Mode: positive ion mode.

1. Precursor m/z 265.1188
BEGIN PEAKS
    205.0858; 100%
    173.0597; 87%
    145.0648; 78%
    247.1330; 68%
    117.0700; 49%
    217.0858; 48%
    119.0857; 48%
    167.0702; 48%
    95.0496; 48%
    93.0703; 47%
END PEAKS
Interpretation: Best ion formula, uncertain: C13H17N2O4+. (p = 0.60). Observed at 4.6 min.
Fragment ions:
- 93.0703 = C7H9+
- 95.0496 = C6H7O+
- 117.0700 = C9H9+
- 119.0857 = C9H11+
- 145.0648 = C10H9O+
- 167.0702 = C9H11O3+
- 173.0597 = C11H9O2+
- 205.0858 = C12H13O3+

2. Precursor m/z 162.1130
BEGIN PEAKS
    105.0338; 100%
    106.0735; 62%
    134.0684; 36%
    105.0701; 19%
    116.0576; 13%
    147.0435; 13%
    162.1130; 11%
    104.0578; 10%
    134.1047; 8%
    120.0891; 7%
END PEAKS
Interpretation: Ion formula C7H16NO3+; adduct and structure open. This scan alone may not settle the call. Much of the strong signal is not assigned to this ion. Observed at 4.6 min.

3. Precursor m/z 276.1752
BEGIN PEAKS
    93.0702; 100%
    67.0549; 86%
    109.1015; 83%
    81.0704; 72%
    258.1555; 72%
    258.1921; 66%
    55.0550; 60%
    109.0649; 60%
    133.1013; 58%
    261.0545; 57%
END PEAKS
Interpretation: Ion formula C20H22N+; adduct and structure open. This scan alone may not settle the call. Observed at 4.5 min.

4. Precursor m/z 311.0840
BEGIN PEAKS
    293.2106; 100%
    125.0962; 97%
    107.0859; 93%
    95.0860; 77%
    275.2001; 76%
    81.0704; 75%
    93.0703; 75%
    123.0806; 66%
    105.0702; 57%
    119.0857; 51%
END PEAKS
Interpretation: Best ion formula, uncertain: C12H15N4O4S+. This scan alone may not settle the call. (p = 0.57). Observed at 4.6 min.
Fragment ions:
- 81.0704 = C6H9+
- 93.0703 = C7H9+
- 95.0860 = C7H11+
- 105.0702 = C8H9+
- 107.0859 = C8H11+
- 119.0857 = C9H11+
- 123.0806 = C8H11O+
- 125.0962 = C8H13O+

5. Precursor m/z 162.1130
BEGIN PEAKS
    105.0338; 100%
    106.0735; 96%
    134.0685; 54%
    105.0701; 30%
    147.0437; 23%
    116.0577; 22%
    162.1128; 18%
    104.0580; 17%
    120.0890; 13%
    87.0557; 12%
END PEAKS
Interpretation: Ion formula C7H16NO3+; adduct and structure open. This scan alone may not settle the call. Much of the strong signal is not assigned to this ion. Observed at 4.6 min.

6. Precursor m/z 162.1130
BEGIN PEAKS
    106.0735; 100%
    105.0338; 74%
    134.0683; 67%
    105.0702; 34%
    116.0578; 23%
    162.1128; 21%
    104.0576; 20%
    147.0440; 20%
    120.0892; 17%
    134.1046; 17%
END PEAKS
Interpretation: Ion formula C7H16NO3+; adduct and structure open. This scan alone may not settle the call. Much of the strong signal is not assigned to this ion. Observed at 4.6 min.

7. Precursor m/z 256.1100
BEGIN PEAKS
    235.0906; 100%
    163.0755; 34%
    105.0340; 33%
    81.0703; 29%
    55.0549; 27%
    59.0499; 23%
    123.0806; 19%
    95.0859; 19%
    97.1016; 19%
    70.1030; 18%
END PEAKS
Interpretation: Best ion formula, uncertain: C13H19ClNO2+. This scan alone may not settle the call. (p = 0.76). Observed at 4.6 min.
Fragment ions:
- 55.0549 = C4H7+
- 59.0499 = C3H7O+
- 81.0703 = C6H9+
- 95.0859 = C7H11+
- 97.1016 = C7H13+
- 105.0340 = C7H5O+
- 123.0806 = C8H11O+
- 163.0755 = C10H11O2+

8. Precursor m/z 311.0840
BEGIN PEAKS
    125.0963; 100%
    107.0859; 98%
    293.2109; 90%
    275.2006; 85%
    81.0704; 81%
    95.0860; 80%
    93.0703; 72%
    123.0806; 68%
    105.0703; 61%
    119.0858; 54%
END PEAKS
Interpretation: [M+H]+ of C12H14N4O4S; a weak lead is Sulfadimethoxine, COc1cc(NS(=O)(=O)c2ccc(N)cc2)nc(OC)n1 or something close to it. This scan alone may not settle the call. (p = 0.57). Observed at 4.6 min.
Structure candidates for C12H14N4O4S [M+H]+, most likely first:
- Sulfadimethoxine, COc1cc(NS(=O)(=O)c2ccc(N)cc2)nc(OC)n1 20%
- Sulfadoxine, COc1ncnc(NS(=O)(=O)c2ccc(N)cc2)c1OC 6%
- not listed 74%
Fragment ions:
- 81.0704 = C6H9+
- 93.0703 = C7H9+
- 95.0860 = C7H11+
- 105.0703 = C8H9+
- 107.0859 = C8H11+
- 119.0858 = C9H11+
- 123.0806 = C8H11O+
- 125.0963 = C8H13O+

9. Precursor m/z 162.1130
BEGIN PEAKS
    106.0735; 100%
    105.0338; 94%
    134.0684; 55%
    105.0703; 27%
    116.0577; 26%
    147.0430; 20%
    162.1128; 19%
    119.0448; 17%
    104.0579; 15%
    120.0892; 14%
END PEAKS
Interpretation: Ion formula C7H16NO3+; adduct and structure open. This scan alone may not settle the call. Much of the strong signal is not assigned to this ion. Observed at 4.6 min.

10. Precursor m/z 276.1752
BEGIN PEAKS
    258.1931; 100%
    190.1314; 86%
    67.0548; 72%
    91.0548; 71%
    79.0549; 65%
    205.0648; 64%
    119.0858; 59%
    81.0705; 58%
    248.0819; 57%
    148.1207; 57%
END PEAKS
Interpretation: Ion formula C20H22N+; adduct and structure open. This scan alone may not settle the call. Observed at 4.6 min.

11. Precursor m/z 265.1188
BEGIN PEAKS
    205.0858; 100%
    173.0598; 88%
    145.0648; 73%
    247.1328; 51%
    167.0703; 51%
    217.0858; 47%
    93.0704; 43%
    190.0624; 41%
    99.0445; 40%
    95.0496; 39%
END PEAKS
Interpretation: Best ion formula, uncertain: C13H17N2O4+. (p = 0.60). Observed at 4.6 min.
Fragment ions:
- 93.0704 = C7H9+
- 95.0496 = C6H7O+
- 99.0445 = C5H7O2+
- 145.0648 = C10H9O+
- 167.0703 = C9H11O3+
- 173.0598 = C11H9O2+
- 190.0624 = C11H10O3+•
- 205.0858 = C12H13O3+

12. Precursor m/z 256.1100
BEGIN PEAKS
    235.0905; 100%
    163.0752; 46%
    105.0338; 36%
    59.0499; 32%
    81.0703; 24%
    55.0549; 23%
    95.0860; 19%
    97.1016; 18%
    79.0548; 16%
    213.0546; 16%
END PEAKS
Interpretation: Best ion formula, uncertain: C13H19ClNO2+. This scan alone may not settle the call. (p = 0.73). Observed at 4.6 min.
Fragment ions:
- 55.0549 = C4H7+
- 59.0499 = C3H7O+
- 79.0548 = C6H7+
- 81.0703 = C6H9+
- 95.0860 = C7H11+
- 97.1016 = C7H13+
- 105.0338 = C7H5O+
- 163.0752 = C10H11O2+
- 213.0546 = C10H12ClNO2+•

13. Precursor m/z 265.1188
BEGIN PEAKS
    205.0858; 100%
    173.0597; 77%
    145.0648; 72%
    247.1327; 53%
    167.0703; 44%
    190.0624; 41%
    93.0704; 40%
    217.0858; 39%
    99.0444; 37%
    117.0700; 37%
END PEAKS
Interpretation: Best ion formula, uncertain: C13H17N2O4+. (p = 0.60). Observed at 4.6 min.
Fragment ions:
- 93.0704 = C7H9+
- 99.0444 = C5H7O2+
- 117.0700 = C9H9+
- 145.0648 = C10H9O+
- 167.0703 = C9H11O3+
- 173.0597 = C11H9O2+
- 190.0624 = C11H10O3+•
- 205.0858 = C12H13O3+

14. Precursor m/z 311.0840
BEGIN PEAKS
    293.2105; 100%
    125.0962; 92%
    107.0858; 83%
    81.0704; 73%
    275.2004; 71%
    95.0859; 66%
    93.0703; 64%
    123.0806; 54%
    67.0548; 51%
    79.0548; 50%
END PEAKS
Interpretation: By mass alone: 107.0858 C8H11+, 95.0859 C7H11+, 93.0703 C7H9+, 81.0704 C6H9+, 79.0548 C6H7+, 67.0548 C5H7+. Formula: undetermined. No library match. Observed at 4.6 min.

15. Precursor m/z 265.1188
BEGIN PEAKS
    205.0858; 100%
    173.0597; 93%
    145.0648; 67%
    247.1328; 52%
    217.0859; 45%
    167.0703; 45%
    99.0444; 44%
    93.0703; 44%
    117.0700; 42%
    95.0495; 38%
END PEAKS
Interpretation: Best ion formula, uncertain: C13H17N2O4+. (p = 0.60). Observed at 4.6 min.
Fragment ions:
- 93.0703 = C7H9+
- 95.0495 = C6H7O+
- 99.0444 = C5H7O2+
- 117.0700 = C9H9+
- 145.0648 = C10H9O+
- 167.0703 = C9H11O3+
- 173.0597 = C11H9O2+
- 205.0858 = C12H13O3+

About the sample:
Source given for the study: chemicals
MS platform: Q Exactive Plus
This injection: material: carnitine; dose: 10 uM; time: 10080 min; setting: Metal surface
Project: Swabbing Project Massive Documents data
